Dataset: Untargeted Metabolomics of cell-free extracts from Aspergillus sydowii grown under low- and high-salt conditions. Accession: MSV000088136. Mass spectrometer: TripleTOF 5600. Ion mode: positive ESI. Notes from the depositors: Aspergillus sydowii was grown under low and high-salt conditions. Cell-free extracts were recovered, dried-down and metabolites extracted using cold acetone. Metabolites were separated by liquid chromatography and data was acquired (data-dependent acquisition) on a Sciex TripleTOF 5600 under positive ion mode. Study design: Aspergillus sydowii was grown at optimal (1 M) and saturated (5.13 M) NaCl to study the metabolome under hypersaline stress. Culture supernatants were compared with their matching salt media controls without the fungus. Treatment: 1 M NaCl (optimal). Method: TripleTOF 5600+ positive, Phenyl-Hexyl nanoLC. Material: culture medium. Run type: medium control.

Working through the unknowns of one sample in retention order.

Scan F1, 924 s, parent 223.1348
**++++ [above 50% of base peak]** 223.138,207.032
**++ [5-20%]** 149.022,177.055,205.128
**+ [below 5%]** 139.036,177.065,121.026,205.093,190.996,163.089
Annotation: Reads as siloxane background ion.

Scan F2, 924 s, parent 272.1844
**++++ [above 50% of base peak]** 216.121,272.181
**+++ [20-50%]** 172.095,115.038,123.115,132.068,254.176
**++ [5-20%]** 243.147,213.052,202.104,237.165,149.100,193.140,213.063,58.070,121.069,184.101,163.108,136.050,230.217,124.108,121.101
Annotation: Precursor loses H2O to 254.176, C4H8 to 216.121. No formula scored well. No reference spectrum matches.

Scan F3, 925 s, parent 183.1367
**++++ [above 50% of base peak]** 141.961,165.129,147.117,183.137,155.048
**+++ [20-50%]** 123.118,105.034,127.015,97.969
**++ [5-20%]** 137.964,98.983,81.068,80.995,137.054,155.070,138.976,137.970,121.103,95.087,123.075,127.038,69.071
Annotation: Ion C11H19O2+, likely [M+H]+ of C11H18O2; structure open.

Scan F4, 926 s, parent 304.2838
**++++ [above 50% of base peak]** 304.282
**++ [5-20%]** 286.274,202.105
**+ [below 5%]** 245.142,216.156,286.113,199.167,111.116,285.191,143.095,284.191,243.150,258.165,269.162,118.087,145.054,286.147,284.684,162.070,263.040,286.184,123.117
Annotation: Tentative composition C17H38NO3+.

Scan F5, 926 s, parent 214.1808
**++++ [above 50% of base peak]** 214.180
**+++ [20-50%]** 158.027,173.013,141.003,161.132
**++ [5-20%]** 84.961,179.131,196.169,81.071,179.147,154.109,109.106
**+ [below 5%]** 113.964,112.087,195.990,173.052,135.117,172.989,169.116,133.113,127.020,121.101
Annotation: Precursor loses H2O to 196.169. By mass alone: 81.071 C6H9+. No formula scored well. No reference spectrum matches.

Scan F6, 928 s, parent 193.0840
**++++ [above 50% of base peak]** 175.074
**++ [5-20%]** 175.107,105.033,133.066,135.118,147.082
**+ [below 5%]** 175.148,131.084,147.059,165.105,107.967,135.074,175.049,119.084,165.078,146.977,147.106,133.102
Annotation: Ion C11H13O3+, likely [M+H]+ of C11H12O3; structure open. This scan alone may not settle the call.
Assigned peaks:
105.033: C7H5O+ loss of C4H8O2
131.084: C10H11+ loss of CH2O3
133.066: C9H9O+ loss of C2H4O2
147.082: C10H11O+ loss of CH2O2
175.074: C11H11O2+ loss of H2O

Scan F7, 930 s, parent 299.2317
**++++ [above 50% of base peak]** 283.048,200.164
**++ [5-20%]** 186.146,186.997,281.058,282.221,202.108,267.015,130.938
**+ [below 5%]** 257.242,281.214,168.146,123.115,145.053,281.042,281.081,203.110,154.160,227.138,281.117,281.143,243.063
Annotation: Probably not a sample metabolite as such: magnesium adduct ion, MgC18H31N2+.

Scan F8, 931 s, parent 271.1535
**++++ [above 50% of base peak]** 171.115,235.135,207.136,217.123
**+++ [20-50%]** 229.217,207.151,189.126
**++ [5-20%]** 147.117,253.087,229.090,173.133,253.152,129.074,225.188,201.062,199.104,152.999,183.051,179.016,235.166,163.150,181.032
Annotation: Precursor loses 2 H2O to 235.135, 3 H2O to 217.123, CH2O2 + H2O to 207.136. By mass alone: 163.150 C12H19+. Formula candidates: C14H23O5+ (49% of fragment height). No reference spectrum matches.

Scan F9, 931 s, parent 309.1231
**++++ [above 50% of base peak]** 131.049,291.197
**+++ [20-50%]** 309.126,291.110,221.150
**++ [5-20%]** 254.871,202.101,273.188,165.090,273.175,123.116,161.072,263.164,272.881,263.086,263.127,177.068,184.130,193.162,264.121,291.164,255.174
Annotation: Tentative composition C18H17N2O3+.

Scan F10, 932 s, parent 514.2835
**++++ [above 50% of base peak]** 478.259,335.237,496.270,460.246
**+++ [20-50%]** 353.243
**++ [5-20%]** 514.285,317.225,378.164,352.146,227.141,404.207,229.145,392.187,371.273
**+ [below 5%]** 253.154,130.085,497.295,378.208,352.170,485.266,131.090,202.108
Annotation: Ion C26H44NO7S+, likely [M+H]+ of C26H43NO7S; structure open. Class: Steroids and steroid derivatives.
Assigned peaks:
130.085: C6H12NO2+
131.090: C7H15S+
227.141: C16H19O+
229.145: C12H21O4+
317.225: C24H29+
352.146: C14H26NO7S+
371.273: C25H39S+
404.207: C19H34NO6S+
460.246: C26H38NO4S+ loss of 3 H2O
478.259: C26H40NO5S+ loss of 2 H2O
496.270: C26H42NO6S+ loss of H2O
514.285: C26H44NO7S+ (precursor)
Ranked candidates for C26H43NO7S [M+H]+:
7-oxo-taurodeoxycholate, CC(CCC(=O)NCCS(=O)(=O)O)C1CCC2C3C(=O)CC4CC(O)CCC4(C)C3CC(O)C12C: 38%
CC(CCC(=O)NCCS(=O)(=O)O)C1CCC23C4C(CC(O)C12C)C1(C)CCC(O)CC1CC43O: 4%
not listed: 58%

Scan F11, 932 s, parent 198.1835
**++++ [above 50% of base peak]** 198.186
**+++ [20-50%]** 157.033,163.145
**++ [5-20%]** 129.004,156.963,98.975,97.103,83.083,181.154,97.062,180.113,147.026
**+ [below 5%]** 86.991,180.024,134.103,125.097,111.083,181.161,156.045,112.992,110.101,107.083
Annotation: Composition C12H24NO+; not identified further. This scan alone may not settle the call.

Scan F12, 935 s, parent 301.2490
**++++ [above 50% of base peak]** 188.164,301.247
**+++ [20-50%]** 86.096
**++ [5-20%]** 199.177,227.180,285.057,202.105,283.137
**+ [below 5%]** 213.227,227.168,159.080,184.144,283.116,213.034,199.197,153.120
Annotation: Ion C16H33N2O3+, likely [M+H]+ of C16H32N2O3; structure open. Class: Carboxylic acids and derivatives. This scan alone may not settle the call.
Assigned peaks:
86.096: C5H12N+
188.164: C10H22NO2+
301.247: C16H33N2O3+ (precursor)

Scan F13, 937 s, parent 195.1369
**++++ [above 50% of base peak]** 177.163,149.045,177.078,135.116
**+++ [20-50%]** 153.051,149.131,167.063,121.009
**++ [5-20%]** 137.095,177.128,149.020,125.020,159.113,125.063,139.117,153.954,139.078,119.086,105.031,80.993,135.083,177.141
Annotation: Precursor loses H2O to 177.128, CH2O2 to 149.131, C2H4O2 to 135.116. No formula scored well. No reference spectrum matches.

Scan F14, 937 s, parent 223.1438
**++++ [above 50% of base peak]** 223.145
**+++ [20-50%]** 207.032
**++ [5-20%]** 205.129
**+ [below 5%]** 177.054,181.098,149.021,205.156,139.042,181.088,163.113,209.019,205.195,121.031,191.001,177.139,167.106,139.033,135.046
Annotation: Reads as siloxane background ion.

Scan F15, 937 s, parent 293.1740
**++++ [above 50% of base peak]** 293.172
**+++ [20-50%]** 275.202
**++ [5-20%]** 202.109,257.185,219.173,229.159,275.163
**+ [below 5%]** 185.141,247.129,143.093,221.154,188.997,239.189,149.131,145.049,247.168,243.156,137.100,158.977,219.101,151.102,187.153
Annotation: Tentative composition C17H25O4+. This scan alone may not settle the call.

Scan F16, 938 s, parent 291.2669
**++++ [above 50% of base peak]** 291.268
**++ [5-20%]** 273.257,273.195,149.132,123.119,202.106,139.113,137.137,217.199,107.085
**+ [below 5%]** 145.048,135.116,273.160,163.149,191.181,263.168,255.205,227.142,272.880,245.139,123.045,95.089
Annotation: Composition C20H35O+; not identified further.

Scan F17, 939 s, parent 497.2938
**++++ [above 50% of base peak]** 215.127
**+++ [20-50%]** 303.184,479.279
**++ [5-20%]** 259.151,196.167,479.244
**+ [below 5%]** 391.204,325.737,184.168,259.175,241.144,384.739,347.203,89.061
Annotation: Ion C23H45O11+, likely [M+H]+ of C23H44O11; structure open. This scan alone may not settle the call.
Assigned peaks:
215.127: C11H19O4+
259.151: C20H19+
Ranked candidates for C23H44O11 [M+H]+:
O=C(CCCCCCCC(=O)OCCOCCOCCOCCO)OCCOCCOCCO (in silico): 6%
O=C(O)CCCCCCCC(=O)OCCOCCOCCOCCOCCOCCOCCO (in silico): 4%
not listed: 90%

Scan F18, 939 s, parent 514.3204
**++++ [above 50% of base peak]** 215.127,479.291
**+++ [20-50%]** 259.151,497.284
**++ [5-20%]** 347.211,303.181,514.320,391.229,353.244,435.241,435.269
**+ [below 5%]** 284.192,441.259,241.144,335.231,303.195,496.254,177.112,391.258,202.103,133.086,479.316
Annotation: Ion C23H48NO11+, likely [M+NH4]+ of C23H44O11; structure open.
Assigned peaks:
215.127: C11H19O4+
241.144: C13H21O4+
259.151: C20H19+
479.291: C23H43O10+ loss of H2O + NH3
514.320: C23H48NO11+ (precursor)
Ranked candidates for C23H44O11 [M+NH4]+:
O=C(O)CCCCCCCC(=O)OCCOCCOCCOCCOCCOCCOCCO (in silico): 15%
O=C(CCCCCCCC(=O)OCCOCCOCCOCCO)OCCOCCOCCO (in silico): 7%
not listed: 78%

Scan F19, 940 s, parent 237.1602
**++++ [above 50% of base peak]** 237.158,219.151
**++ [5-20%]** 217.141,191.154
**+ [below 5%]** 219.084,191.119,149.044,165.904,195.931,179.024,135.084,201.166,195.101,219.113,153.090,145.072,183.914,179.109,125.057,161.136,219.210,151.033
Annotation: Tentative composition C13H21N2O2+.
Assigned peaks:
191.119: C11H15N2O+ loss of C2H6O
191.154: C12H19N2+ loss of CH2O2
219.151: C13H19N2O+ loss of H2O
237.158: C13H21N2O2+ (precursor)

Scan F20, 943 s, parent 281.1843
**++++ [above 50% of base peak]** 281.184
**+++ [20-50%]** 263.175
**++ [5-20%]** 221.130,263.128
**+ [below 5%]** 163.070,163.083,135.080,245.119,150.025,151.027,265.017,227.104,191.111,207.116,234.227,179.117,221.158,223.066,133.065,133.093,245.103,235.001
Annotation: Tentative composition C15H25N2O3+.
Assigned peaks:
133.065: C9H9O+
135.080: C9H11O+
179.117: C10H15N2O+
221.130: C12H17N2O2+ loss of C3H8O
263.175: C15H23N2O2+ loss of H2O
281.184: C15H25N2O3+ (precursor)

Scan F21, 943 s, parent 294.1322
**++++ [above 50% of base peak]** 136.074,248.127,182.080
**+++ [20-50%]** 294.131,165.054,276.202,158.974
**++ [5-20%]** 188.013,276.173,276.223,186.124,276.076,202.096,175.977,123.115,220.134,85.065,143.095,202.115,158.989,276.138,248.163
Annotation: Ion C15H20NO5+, likely [M+H]+ of C15H19NO5; structure open. Class: Carboxylic acids and derivatives. This scan alone may not settle the call.
Assigned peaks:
85.065: C5H9O+
123.115: C9H15+
165.054: C9H9O3+
182.080: C9H12NO3+
220.134: C13H18NO2+ loss of C2H2O3
248.127: C14H18NO3+ loss of CH2O2
294.131: C15H20NO5+ (precursor)

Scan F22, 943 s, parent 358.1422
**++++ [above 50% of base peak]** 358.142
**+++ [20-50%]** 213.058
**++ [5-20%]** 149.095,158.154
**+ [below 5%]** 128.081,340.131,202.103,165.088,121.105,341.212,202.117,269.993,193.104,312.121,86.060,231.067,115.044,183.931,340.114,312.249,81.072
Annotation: Precursor loses H2O to 340.131. Formula candidates: C15H24N3O5S+ (75% of fragment height). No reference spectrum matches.
